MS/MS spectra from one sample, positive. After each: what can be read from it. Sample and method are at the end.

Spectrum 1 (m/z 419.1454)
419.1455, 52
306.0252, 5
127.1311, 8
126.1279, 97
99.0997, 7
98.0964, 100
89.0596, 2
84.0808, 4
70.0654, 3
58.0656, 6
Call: Best ion formula, uncertain: C21H27N2O3S2+. Likely class: Benzothiazines. Estimated probability 0.67. RT = 185 s.
Chance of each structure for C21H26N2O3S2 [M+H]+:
- CN1CCCCC1CCN1c2ccccc2S(=O)c2ccc(S(C)(=O)=O)cc21 0.11
- none of these 0.89
Fragment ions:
- 58.0656 C3H8N+
- 98.0964 C6H12N+
- 126.1279 C8H16N+
- 306.0252 C14H12NO3S2+
- 419.1455 precursor

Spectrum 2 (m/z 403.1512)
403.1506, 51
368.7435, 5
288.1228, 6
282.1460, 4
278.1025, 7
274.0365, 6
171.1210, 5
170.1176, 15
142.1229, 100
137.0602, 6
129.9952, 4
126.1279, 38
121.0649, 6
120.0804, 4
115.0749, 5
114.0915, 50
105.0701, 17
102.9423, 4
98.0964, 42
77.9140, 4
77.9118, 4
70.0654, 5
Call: C21H27N2O2S2+; most likely C21H26N2O2S2 as [M+H]+. No structure assigned. Likely class: Benzothiazines. Estimated probability 0.79. RT = 209 s.
Chance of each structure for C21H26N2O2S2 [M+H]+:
- CS(=O)c1ccc2c(c1)N(CCC1CCCC[N+]1(C)[O-])c1ccccc1S2 (in silico) 0.12
- none of these 0.88
Fragment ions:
- 70.0654 C4H8N+
- 98.0964 C6H12N+
- 105.0701 C8H9+
- 114.0915 C6H12NO+
- 115.0749 C6H11O2+
- 120.0804 C8H10N+
- 121.0649 C8H9O+
- 126.1279 C8H16N+
- 129.9952 C4H4NO2S+
- 137.0602 C8H9O2+
- 142.1229 C8H16NO+
- 170.1176 C9H16NO2+
- 274.0365 C14H12NOS2+
- 278.1025 C15H20NS2+
- 403.1506 precursor

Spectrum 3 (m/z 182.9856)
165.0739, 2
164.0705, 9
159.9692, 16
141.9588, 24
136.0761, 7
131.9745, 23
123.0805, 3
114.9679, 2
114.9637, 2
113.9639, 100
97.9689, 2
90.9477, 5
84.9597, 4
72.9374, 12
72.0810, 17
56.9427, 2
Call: Likely inorganic or metal-containing ion. Estimated probability 0.80. RT = 201 s

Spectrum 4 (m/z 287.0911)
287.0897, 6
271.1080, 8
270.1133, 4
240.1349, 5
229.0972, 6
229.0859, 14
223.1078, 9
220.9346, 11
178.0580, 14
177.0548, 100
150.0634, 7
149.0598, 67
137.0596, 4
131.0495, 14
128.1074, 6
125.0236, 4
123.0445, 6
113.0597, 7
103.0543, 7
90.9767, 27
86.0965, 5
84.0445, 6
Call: C16H15O5+; most likely C16H14O5 as [M+H]+. No structure assigned. Estimated probability 0.80. RT = 165 s.
Fragment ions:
- 103.0543 C8H7+
- 113.0597 C6H9O2+
- 123.0445 C7H7O2+
- 131.0495 C9H7O+
- 137.0596 C8H9O2+
- 149.0598 C9H9O2+
- 177.0548 C10H9O3+
- 229.0859 C14H13O3+ loss of C2H2O2
- 287.0897 precursor

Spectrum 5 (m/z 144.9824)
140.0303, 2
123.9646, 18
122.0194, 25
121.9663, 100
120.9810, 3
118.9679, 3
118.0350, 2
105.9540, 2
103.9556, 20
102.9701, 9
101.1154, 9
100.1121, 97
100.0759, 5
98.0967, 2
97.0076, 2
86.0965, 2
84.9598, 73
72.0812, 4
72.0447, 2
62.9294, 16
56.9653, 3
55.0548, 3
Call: Likely inorganic or metal-containing ion. Estimated probability 0.80. RT = 214 s

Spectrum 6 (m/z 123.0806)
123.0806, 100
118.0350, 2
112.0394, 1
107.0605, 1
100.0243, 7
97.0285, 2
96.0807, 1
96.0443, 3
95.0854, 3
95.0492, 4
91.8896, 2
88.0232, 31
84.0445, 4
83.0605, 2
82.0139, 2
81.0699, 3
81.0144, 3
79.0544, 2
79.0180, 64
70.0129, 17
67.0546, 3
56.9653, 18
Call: C8H11O+; most likely C8H10O as [M+H]+. No structure assigned. RT = 182 s

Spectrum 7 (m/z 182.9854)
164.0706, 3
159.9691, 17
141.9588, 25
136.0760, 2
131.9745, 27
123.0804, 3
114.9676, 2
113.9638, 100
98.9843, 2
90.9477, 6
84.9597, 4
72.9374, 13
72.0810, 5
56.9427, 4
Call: Likely inorganic or metal-containing ion. Estimated probability 0.80. RT = 188 s

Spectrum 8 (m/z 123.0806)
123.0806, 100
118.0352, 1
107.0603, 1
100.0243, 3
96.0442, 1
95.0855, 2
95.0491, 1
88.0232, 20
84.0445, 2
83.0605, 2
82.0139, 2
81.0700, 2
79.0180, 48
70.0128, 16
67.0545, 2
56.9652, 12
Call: Composition C8H11O+; not identified further. Possibly formed in the source. RT = 208 s

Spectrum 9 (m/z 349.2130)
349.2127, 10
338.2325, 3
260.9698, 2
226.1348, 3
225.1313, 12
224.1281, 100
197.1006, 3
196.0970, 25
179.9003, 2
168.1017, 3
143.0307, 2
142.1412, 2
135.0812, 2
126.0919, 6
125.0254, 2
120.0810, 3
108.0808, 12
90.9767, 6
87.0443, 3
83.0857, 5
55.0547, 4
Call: Best ion formula, uncertain: C19H29N2O4+. A better scan would help confirm this. Estimated probability 0.64. RT = 214 s.
Fragment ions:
- 83.0857 C6H11+
- 108.0808 C7H10N+
- 126.0919 C7H12NO+
- 196.0970 C10H14NO3+
- 224.1281 C12H18NO3+
- 349.2127 precursor

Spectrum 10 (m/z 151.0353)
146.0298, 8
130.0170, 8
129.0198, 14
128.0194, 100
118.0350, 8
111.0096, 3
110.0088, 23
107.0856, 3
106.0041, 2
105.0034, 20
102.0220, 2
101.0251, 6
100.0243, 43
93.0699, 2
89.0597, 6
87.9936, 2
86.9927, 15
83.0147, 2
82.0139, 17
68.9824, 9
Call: Likely magnesium adduct ion: MgC5H7N2O2+. Estimated probability 0.79. RT = 181 s

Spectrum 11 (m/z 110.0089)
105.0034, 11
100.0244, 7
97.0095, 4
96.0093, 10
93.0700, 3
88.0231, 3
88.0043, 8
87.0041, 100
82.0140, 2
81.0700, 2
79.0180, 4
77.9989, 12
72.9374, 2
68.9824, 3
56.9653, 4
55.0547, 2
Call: Likely magnesium adduct ion: MgC3H4NO2+. Estimated probability 0.94. RT = 165 s

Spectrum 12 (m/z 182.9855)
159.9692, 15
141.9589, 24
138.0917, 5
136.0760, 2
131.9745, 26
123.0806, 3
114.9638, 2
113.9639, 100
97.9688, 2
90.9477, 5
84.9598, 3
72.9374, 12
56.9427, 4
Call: Likely inorganic or metal-containing ion. Estimated probability 0.80. RT = 164 s

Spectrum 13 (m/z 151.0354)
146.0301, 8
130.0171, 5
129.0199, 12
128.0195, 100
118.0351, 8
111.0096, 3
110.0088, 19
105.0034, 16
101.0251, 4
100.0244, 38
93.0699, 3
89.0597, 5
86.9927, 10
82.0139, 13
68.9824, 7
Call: Likely magnesium adduct ion: MgC5H7N2O2+. Estimated probability 0.79. RT = 205 s

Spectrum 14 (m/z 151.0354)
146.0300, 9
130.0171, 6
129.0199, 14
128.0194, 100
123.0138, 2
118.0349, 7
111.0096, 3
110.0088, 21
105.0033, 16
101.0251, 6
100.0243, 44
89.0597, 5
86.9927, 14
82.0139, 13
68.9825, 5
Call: Likely magnesium adduct ion: MgC5H7N2O2+. Estimated probability 0.79. RT = 215 s

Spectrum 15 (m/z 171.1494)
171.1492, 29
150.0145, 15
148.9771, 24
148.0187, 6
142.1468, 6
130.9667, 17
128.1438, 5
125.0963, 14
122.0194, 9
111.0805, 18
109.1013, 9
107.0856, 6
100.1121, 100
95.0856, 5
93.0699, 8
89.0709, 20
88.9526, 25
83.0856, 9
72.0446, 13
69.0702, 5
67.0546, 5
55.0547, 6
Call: C9H19N2O+; most likely C9H18N2O as [M+H]+. No structure assigned. Estimated probability 0.84. RT = 212 s.
Fragment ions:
- 55.0547 C4H7+
- 67.0546 C5H7+
- 69.0702 C5H9+
- 72.0446 C3H6NO+ loss of C6H13N
- 83.0856 C6H11+ loss of C3H8N2O
- 89.0709 C3H9N2O+ loss of C6H10
- 93.0699 C7H9+ loss of C2H10N2O
- 95.0856 C7H11+ loss of C2H8N2O
- 100.1121 C6H14N+ loss of C3H5NO
- 107.0856 C8H11+ loss of CH8N2O
- 109.1013 C8H13+ loss of CH6N2O
- 111.0805 C7H11O+ loss of C2H8N2
- 125.0963 C8H13O+ loss of CH6N2
- 128.1438 C8H18N+ loss of HNCO
- 171.1492 precursor

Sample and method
Sample origin: Homo sapiens
Acquired on: Q Exactive
Sample: material: stool; method: positive mode, Q Exactive; clinical group: schizophrenia
Data set: Schizophrenia and aging study
MassIVE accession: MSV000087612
